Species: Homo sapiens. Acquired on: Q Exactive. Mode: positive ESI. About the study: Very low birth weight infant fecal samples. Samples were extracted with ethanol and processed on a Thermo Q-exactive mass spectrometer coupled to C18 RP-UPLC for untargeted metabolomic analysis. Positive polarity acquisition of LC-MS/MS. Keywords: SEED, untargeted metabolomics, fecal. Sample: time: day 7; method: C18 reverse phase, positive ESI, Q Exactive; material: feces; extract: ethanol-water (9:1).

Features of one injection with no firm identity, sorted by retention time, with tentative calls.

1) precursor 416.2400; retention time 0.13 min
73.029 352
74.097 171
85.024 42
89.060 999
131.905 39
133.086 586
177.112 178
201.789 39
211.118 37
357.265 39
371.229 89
Tentative formulas, best first: C19H34N3O7+ (score 0.30, explains 82%). Low-mass fragments fit 89.060 C4H9O2+, 74.097 C4H12N+, 73.029 C3H5O2+. Often a marker: 89.060 (polyethylene glycol unit); isomers are possible.

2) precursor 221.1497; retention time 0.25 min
70.065 85 C4H8N+
72.081 999 C4H10N+
73.084 38
84.081 70 C5H10N+
89.107 26
104.107 889 C5H14NO+
105.111 51
117.042 136
130.086 37
133.037 312
138.055 36
144.102 40
146.069 253
147.072 24
160.085 118
161.093 77 C6H13N2O3+
168.102 152 C9H14NO2+
174.020 37
176.116 78
185.129 114 C9H17N2O2+
186.077 27
186.113 280 C9H16NO3+
187.116 33
203.052 40
203.139 129 C9H19N2O3+
204.087 33
204.123 190 C9H18NO4+
221.150 323 precursor
C9H21N2O4+; most likely C9H20N2O4 as [M+H]+. No structure assigned.
Candidates for C9H20N2O4 [M+H]+, with the chance of each: NCCCCNCC(=O)C(O)C(O)CO (in silico), p=0.13; NCCCCNCC1(O)OCC(O)C1O (in silico), p=0.03; other, p=0.84

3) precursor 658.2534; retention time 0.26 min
75.044 49 C3H7O2+
126.055 86 C6H8NO2+
138.055 451 C7H8NO2+
139.059 20
144.065 48 C6H10NO3+
152.022 64
168.066 178 C8H10NO3+
170.033 259
185.042 65
186.076 117 C8H12NO4+
203.052 64
204.087 700 C8H14NO5+
205.090 38
305.084 51
331.102 37
347.094 62
349.111 57 C14H21O10+
365.106 999
366.108 236
367.109 63
511.164 414 C20H31O15+
512.167 108
527.139 69 C23H27O14+
Composition C26H44NO18+; not identified further. Likely class: Organooxygen compounds.

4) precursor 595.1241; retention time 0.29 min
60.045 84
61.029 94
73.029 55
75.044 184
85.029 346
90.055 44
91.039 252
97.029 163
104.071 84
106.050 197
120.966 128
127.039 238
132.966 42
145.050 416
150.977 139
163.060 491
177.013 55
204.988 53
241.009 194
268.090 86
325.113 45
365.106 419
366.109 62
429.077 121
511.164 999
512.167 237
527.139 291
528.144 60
Low-mass fragments fit 106.050 C3H8NO3+, 104.071 C4H10NO2+, 91.039 C3H7O3+, 85.029 C4H5O2+, 75.044 C3H7O2+, 73.029 C3H5O2+, 61.029 C2H5O2+, 60.045 C2H6NO+.

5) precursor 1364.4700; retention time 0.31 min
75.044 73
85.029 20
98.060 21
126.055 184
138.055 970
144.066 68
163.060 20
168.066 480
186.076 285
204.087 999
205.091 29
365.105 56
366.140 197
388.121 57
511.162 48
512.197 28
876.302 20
Low-mass fragments fit 144.066 C6H10NO3+, 75.044 C3H7O2+.

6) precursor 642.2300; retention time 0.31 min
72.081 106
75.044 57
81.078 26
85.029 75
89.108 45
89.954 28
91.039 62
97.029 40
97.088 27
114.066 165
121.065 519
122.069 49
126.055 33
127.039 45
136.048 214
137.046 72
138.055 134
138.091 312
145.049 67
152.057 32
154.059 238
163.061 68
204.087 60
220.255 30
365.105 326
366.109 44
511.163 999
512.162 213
Low-mass fragments fit 91.039 C3H7O3+, 85.029 C4H5O2+, 75.044 C3H7O2+, 72.081 C4H10N+.

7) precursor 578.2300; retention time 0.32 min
57.034 64 C3H5O+
61.029 143 C2H5O2+
71.050 51 C4H7O+
72.081 236
73.029 93 C3H5O2+
75.044 664 C3H7O2+
83.049 106 C5H7O+
85.029 828 C4H5O2+
89.108 196
90.055 485
91.039 435 C3H7O3+
97.029 314 C5H5O2+
101.060 56 C5H9O2+
103.039 39
109.029 43 C6H5O2+
111.044 110 C6H7O2+
127.039 531 C6H7O3+
129.055 134 C6H9O3+
145.050 842 C6H9O4+
146.053 53
147.065 88 C6H11O4+
163.060 999 C6H11O5+
164.064 61
255.086 67 C12H15O6+
273.097 68 C12H17O7+
309.117 58 C12H21O9+
325.113 137 C12H21O10+
447.347 51
Tentative composition C21H40NO17+.

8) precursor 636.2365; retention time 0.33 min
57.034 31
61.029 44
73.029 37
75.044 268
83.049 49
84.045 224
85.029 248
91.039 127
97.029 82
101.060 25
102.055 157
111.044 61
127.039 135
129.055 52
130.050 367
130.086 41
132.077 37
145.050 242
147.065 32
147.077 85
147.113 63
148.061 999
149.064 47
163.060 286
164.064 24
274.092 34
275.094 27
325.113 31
Tentative formulas, best first: C24H38N5O15+ (score 0.20, explains 97%). Low-mass fragments fit 147.113 C6H15N2O2+, 147.077 C5H11N2O3+, 130.050 C5H8NO3+, 102.055 C4H8NO2+, 91.039 C3H7O3+, 85.029 C4H5O2+, 84.045 C4H6NO+, 75.044 C3H7O2+. Often a marker: 84.045 (glutamate or glutamine fragment); isomers are possible.

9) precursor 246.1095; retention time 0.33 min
73.029 36
85.029 21
90.055 77 C3H8NO2+
97.028 21
114.066 999 C4H8N3O+
115.039 35
115.070 45
118.086 20
157.061 41 C6H9N2O3+
246.109 148 precursor
C9H16N3O5+; most likely C9H15N3O5 as [M+H]+. No structure assigned.

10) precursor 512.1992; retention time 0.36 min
57.034 25
75.044 149 C3H7O2+
84.045 22
85.029 28
96.044 24
98.060 34
126.055 200 C6H8NO2+
138.055 999 C7H8NO2+
139.059 68
144.066 133 C6H10NO3+
168.066 436 C8H10NO3+
169.069 41
186.076 302 C8H12NO4+
187.080 27
204.087 989 C8H14NO5+
205.090 81
365.106 127
366.145 44
Tentatively globo-H, CC(=O)NC1C(O)OC(CO)C(O)C1OC1OC(CO)C(O)C(O)C1OC1OC(C)C(O)C(O)C1O or a related isomer (C20H35NO15, [M+H-H2O]+). Likely class: Organooxygen compounds.
Candidates for C20H35NO15 [M+H-H2O]+, with the chance of each: globo-H, CC(=O)NC1C(O)OC(CO)C(O)C1OC1OC(CO)C(O)C(O)C1OC1OC(C)C(O)C(O)C1O, p=0.26; Glycan Le-X Trisaccharide, CC(=O)NC1C(O)OC(CO)C(OC2OC(CO)C(O)C(O)C2O)C1OC1OC(C)C(O)C(O)C1O, p=0.08; Glycan Le-A Trisaccharide, CC(=O)NC1C(O)OC(CO)C(OC2OC(C)C(O)C(O)C2O)C1OC1OC(CO)C(O)C(O)C1O, p=0.06; other, p=0.60

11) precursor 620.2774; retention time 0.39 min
57.034 28
61.029 61 C2H5O2+
73.029 42 C3H5O2+
75.044 248 C3H7O2+
83.049 47 C5H7O+
85.029 347 C4H5O2+
86.097 768 C5H12N+
87.100 37
91.039 188 C3H7O3+
97.029 134 C5H5O2+
101.060 23
111.044 50 C6H7O2+
127.039 222 C6H7O3+
129.055 48 C6H9O3+
132.102 999 C6H14NO2+
133.105 59
145.050 384 C6H9O4+
146.053 24
147.065 36
163.060 450 C6H11O5+
164.064 21
255.086 31
273.097 36
278.160 25
325.113 63 C12H21O10+
447.347 23
Tentative composition C24H46NO17+. Another ion of the same compound would help confirm this.

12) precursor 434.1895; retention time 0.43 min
58.066 23 C3H8N+
70.065 73 C4H8N+
72.081 190 C4H10N+
84.081 32 C5H10N+
110.097 25 C7H12N+
112.039 42 C5H6NO2+
112.112 48 C7H14N+
127.087 148 C6H11N2O+
129.139 31 C7H17N2+
151.087 37 C8H11N2O+
159.059 41 C6H11N2OS+
169.097 397 C8H13N2O2+
170.101 32
183.113 43 C9H15N2O2+
201.069 252
202.072 23
235.057 40
240.171 48 C12H22N3O2+
257.197 42 C12H25N4O2+
266.099 30 C9H20N3O2S2+
272.142 42 C12H22N3O2S+
304.114 24 C12H22N3O2S2+
306.130 57 C12H24N3O2S2+
323.157 118 C12H27N4O2S2+
374.168 29 C15H28N5O2S2+
392.179 43 C15H30N5O3S2+
416.179 67 C17H30N5O3S2+
434.189 999 precursor
C17H32N5O4S2+; most likely C17H31N5O4S2 as [M+H]+. No structure assigned. Likely class: Carboxylic acids and derivatives.

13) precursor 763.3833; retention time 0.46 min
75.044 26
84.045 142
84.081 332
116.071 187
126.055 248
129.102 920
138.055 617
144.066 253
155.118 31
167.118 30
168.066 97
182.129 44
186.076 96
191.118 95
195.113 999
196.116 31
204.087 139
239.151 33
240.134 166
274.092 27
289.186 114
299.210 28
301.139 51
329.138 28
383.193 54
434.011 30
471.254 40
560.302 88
Low-mass fragments fit 144.066 C6H10NO3+, 116.071 C5H10NO2+, 84.081 C5H10N+, 84.045 C4H6NO+. Often a marker: 84.081 (lysine or pipecolate immonium); isomers are possible.

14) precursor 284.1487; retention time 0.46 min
70.066 26
73.029 41 C3H5O2+
75.044 29
84.960 23
89.060 244 C4H9O2+
121.065 999 C8H9O+
122.068 102
128.071 22
133.086 125 C6H13O3+
138.091 26
146.081 87 C6H12NO3+
150.092 370 C9H12NO+
151.061 65
151.096 43
152.057 80
153.041 93
177.113 25
191.039 38
200.044 24
239.149 72
248.128 35
257.019 75
264.068 35
266.139 665 C14H20NO4+
267.142 133
272.992 33
275.030 43
284.149 143 precursor
C14H22NO5+; most likely C14H21NO5 as [M+H]+. No structure assigned.

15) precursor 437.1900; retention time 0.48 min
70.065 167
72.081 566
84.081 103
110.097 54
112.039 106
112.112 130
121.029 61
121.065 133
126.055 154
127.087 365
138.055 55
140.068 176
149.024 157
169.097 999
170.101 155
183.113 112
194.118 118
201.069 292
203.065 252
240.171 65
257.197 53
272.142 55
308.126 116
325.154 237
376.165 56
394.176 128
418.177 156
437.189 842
Tentative formulas, best first: C19H30N2NaO8+ (score 0.15, explains 91%). Low-mass fragments fit 112.112 C7H14N+, 112.039 C5H6NO2+, 110.097 C7H12N+, 84.081 C5H10N+, 72.081 C4H10N+, 70.065 C4H8N+. Often a marker: 70.065 (proline immonium); isomers are possible.

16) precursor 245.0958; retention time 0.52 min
100.076 278 C5H10NO+
121.065 27
125.071 52 C6H9N2O+
142.086 42 C7H12NO2+
166.086 24
181.097 999 C9H13N2O2+
182.101 109
210.113 28
228.123 32
245.097 69 precursor
Tentatively Cyclo(L-Pro-OMet), C[S+]([O-])CCC1NC(=O)C2CCCN2C1=O or a related isomer (C10H16N2O3S, [M+H]+). Likely class: Carboxylic acids and derivatives.
Candidates for C10H16N2O3S [M+H]+, with the chance of each: Cyclo(L-Pro-OMet), C[S+]([O-])CCC1NC(=O)C2CCCN2C1=O, p=0.59; other, p=0.41

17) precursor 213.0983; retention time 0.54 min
121.065 315
122.068 35
170.080 295 C6H10N4O2+•
171.084 20
185.103 999 C7H13N4O2+
186.107 92
194.118 93
213.098 40 precursor
C8H13N4O3+; most likely C8H12N4O3 as [M+H]+. No structure assigned.
Candidates for C8H12N4O3 [M+H]+, with the chance of each: CN(C=O)c1c(N)n(C)c(=O)n(C)c1=O, p=0.26; other, p=0.74

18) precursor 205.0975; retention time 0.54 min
60.045 18 C2H6NO+
84.045 51 C4H6NO+
85.029 16 C4H5O2+
96.044 18 C5H6NO+
98.097 14
100.076 96 C5H10NO+
102.055 22 C4H8NO2+
121.065 13 C8H9O+
125.060 41 C7H9O2+
126.055 79 C6H8NO2+
128.107 26
138.055 83 C7H8NO2+
142.123 13
144.066 33
153.055 13
158.118 237
159.092 49 C10H11N2+
159.122 31
160.096 12
163.941 16
168.066 13
171.065 54
177.102 158 C10H13N2O+
187.086 13 C11H11N2O+
188.128 17
190.074 124 C10H10N2O2+•
191.078 14
205.097 999 precursor
C11H13N2O2+; most likely C11H12N2O2 as [M+H]+. No structure assigned.

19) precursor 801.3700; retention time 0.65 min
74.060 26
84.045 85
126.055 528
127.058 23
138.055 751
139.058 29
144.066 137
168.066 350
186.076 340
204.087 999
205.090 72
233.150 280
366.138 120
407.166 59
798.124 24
Low-mass fragments fit 144.066 C6H10NO3+, 84.045 C4H6NO+.
